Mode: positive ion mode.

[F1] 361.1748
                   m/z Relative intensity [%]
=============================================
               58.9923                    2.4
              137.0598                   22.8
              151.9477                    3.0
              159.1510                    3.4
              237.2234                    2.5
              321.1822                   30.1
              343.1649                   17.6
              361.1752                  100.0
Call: Formula candidates: C19H25N2O5+ 0.69. Top candidate: [M+H]+ of C19H24N2O5. Assuming C19H25N2O5+: assigned ions: 343.1649 C19H23N2O4+, 137.0598 C8H9O2+. Mass differences fit H2O to 343.1649. Observed at 5.9 min.

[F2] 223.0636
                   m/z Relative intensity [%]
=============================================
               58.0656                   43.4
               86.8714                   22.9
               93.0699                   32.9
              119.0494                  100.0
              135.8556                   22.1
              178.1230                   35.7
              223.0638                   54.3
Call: Likely inorganic or metal-containing ion. A better scan would help confirm this. Observed at 5.9 min.

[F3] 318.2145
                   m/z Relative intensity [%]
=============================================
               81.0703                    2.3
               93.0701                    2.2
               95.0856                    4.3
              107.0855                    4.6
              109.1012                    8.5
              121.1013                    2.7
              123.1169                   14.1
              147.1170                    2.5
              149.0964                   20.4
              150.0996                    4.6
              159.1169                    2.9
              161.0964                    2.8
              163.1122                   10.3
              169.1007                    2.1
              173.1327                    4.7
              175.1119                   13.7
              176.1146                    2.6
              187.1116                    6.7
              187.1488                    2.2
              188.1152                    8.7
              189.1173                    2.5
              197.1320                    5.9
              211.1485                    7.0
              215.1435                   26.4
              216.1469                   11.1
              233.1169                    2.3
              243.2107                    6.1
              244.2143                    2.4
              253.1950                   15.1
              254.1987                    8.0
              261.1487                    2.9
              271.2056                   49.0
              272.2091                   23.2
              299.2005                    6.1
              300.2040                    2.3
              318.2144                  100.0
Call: Ion C20H29O3+, likely [M+H]+ of C20H28O3; structure open. What was isolated is the M+1 isotope of that ion. Observed at 6.1 min.

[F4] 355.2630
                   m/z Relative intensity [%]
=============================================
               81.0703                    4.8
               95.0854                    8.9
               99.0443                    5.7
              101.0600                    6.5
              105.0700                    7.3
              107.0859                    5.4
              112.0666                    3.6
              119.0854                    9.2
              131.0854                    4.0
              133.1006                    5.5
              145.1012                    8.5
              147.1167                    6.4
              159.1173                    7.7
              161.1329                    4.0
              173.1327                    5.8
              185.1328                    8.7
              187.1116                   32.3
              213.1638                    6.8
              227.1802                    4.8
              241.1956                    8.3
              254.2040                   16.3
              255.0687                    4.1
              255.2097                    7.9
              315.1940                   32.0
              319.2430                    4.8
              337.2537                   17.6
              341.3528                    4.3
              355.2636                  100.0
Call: Ion C24H35O2+, likely [M+H-2H2O]+ of C24H38O4; structure open. Likely class: Steroids and steroid derivatives. Observed at 6.0 min.
Chance of each structure for C24H38O4 [M+H-2H2O]+: Apocholic acid, CC(CCC(=O)O)C1CCC2=C3CCC4CC(O)CCC4(C)C3CC(O)C21C: 0.10 | CC(CCC(=O)O)=C1CCC2C3C(O)CC4CC(O)CCC4(C)C3CCC12C: 0.03 | not listed: 0.87
Peak formulas, by exact mass: 81.0703 C6H9+ | 95.0854 C7H11+ | 99.0443 C5H7O2+ | 101.0600 C5H9O2+ | 105.0700 C8H9+ | 107.0859 C8H11+ | 119.0854 C9H11+ | 131.0854 C10H11+ | 133.1006 C10H13+ | 145.1012 C11H13+ | 147.1167 C11H15+ | 159.1173 C12H15+ | 161.1329 C12H17+ | 173.1327 C13H17+ | 185.1328 C14H17+ | 187.1116 C13H15O+ | 213.1638 C16H21+ | 227.1802 C17H23+ | 241.1956 C18H25+ | 254.2040 C19H26+• | 319.2430 C24H31+ (2 H2O lost) | 337.2537 C24H33O+ (H2O lost) | 355.2636 C24H35O2+ (precursor)

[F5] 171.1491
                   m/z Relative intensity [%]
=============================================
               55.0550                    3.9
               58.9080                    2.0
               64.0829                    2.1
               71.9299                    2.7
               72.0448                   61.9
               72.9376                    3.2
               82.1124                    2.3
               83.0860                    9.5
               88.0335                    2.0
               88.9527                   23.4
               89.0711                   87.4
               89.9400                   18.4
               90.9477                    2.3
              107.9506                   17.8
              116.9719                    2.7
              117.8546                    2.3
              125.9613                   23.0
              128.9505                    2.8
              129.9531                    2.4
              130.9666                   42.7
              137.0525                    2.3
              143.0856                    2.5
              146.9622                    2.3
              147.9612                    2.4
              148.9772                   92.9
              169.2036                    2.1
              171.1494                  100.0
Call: Ion formula probably C9H19N2O+. Observed at 6.1 min.

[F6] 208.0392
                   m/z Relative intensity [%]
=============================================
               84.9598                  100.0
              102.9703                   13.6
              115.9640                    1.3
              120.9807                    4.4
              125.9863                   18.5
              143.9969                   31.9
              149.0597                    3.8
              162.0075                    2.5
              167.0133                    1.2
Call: Reads as calcium adduct ion (CaC7H10N3O2+). Observed at 5.9 min.

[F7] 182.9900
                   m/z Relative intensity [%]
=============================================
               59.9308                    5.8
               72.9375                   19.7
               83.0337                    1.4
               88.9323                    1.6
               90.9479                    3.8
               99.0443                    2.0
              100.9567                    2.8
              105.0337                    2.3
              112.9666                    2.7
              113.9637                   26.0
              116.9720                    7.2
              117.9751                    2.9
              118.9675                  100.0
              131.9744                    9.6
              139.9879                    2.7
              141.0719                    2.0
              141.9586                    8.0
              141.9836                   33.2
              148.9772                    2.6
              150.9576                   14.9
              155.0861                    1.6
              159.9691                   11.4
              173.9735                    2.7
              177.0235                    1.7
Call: Likely inorganic or metal-containing ion. Observed at 6.1 min.

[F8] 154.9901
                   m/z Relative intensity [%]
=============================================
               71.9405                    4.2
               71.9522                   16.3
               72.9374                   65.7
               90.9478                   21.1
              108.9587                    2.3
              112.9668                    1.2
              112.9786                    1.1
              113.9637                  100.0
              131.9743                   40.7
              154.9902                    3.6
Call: Likely inorganic or metal-containing ion. Observed at 6.0 min.

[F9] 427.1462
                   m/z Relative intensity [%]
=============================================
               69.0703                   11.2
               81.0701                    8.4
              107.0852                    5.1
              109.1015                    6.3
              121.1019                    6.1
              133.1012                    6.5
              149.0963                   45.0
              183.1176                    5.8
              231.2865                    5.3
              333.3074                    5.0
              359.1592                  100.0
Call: Low-mass fragments fit 149.0963 C10H13O+, 133.1012 C10H13+, 121.1019 C9H13+, 109.1015 C8H13+, 107.0852 C8H11+, 81.0701 C6H9+, 69.0703 C5H9+. Observed at 6.1 min.

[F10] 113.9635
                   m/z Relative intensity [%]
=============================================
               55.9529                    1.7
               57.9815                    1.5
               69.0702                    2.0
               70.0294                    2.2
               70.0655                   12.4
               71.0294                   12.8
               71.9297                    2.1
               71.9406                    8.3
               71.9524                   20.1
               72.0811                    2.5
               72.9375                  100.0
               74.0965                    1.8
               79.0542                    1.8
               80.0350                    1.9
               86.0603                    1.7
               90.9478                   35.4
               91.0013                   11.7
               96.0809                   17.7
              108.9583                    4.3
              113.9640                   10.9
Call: Reads as iron adduct ion (FeC2H4NO+). Observed at 6.0 min.

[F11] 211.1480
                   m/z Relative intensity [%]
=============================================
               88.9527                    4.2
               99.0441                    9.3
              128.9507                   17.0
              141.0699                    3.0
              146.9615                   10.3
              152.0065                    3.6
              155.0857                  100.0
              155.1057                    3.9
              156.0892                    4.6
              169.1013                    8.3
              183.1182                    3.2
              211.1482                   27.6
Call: Ion formula C16H19+; adduct and structure open. A better scan would help confirm this. Observed at 5.9 min.
Peak formulas, by exact mass: 155.0857 C12H11+ (C4H8 lost) | 169.1013 C13H13+ (C3H6 lost) | 211.1482 C16H19+ (precursor)

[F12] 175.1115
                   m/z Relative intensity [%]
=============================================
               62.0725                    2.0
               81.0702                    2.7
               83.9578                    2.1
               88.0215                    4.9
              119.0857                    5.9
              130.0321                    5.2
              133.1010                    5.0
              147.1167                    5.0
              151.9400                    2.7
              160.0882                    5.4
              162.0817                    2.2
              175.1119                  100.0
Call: Ion formula probably C12H15O+. Observed at 6.1 min.
Chance of each structure: 1,2-dimethylspiro[3.6]deca-5,7,9-trien-3-one, CC1C(=O)C2(C=CC=CC=C2)C1C as [M+H]+: 0.17 | 6-hydroxy-4a,5-dimethyl-3,4,5,6-tetrahydronaphthalen-2-one, CC1C(O)C=CC2=CC(=O)CCC21C as [M+H-H2O]+: 0.09 | 5,6-dimethyl-3,4-dihydro-1H-naphthalen-2-one, Cc1ccc2c(c1C)CCC(=O)C2 as [M+H]+: 0.07 | 6,8-dimethyl-3,4-dihydro-1H-naphthalen-2-one, Cc1cc(C)c2c(c1)CCC(=O)C2 as [M+H]+: 0.03 | not listed: 0.64
Peak formulas, by exact mass: 81.0702 C6H9+ (C6H6O lost) | 119.0857 C9H11+ (C3H4O lost) | 133.1010 C10H13+ (C2H2O lost) | 147.1167 C11H15+ (CO lost) | 160.0882 C11H12O+• | 175.1119 C12H15O+ (precursor)

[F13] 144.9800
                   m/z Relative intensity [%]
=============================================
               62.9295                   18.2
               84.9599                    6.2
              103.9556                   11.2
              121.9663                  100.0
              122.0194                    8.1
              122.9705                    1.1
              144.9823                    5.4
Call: Likely inorganic or metal-containing ion. Observed at 6.1 min.

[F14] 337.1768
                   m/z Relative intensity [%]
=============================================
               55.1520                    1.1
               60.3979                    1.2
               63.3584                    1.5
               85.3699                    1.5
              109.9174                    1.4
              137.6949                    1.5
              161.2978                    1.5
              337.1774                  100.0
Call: Ion formula probably C18H21N6O+. A better scan would help confirm this. Observed at 6.1 min.

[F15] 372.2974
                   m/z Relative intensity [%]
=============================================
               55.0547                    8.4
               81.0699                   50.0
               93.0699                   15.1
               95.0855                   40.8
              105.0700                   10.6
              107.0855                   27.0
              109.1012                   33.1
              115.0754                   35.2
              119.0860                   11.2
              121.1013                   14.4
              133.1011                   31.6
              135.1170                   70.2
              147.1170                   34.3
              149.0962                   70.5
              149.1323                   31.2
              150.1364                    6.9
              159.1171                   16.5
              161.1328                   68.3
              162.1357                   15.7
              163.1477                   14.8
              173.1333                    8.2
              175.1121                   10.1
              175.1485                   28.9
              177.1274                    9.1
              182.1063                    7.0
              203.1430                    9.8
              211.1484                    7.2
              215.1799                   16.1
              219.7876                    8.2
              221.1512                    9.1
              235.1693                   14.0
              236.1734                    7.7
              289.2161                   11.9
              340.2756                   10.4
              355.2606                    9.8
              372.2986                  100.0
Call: Ion formula probably C25H39O2+. What was isolated is the M+1 isotope of that ion. Observed at 6.1 min.

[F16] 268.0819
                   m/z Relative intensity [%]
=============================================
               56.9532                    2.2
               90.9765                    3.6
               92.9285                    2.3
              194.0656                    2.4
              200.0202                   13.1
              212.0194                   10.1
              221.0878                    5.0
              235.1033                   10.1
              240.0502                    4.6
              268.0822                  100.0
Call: Formula candidates: C13H18NOS2+ 0.77. Top candidate: [M+H]+ of C13H17NOS2. Assuming C13H18NOS2+: peaks explained: 240.0502 C11H14NOS2+, 212.0194 C9H10NOS2+, 200.0202 C8H10NOS2+. Mass differences fit C2H4 to 240.0502, C4H8 to 212.0194, C5H8 to 200.0202. Observed at 5.9 min.

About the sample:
Organism or sample type: Rattus norvegicus
Instrument: Q Exactive
Preparation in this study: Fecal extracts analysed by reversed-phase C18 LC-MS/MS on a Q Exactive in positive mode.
This injection: treatment: prebiotic diet; material: feces; setting: normal light-dark cycle
Project: ONR Primary - Rat - fecal
MassIVE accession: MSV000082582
